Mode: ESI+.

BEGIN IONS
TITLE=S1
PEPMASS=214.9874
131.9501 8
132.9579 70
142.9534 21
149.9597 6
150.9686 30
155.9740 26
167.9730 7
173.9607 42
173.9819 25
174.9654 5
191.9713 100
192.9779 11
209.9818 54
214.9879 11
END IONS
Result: Likely inorganic or metal-containing ion. RT = 14.2 min

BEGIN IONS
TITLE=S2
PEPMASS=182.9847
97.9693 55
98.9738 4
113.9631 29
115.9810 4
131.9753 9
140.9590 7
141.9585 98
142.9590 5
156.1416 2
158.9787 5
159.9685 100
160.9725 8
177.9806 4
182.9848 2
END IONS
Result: Likely inorganic or metal-containing ion. RT = 14.2 min

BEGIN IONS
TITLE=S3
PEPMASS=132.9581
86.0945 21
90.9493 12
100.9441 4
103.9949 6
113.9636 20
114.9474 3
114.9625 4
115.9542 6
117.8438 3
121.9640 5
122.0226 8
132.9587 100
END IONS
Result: Likely iron adduct ion: FeC2H5O3+. A better scan would help confirm this. RT = 14.3 min

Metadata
Acquired on: maXis
Run type: blank
Project: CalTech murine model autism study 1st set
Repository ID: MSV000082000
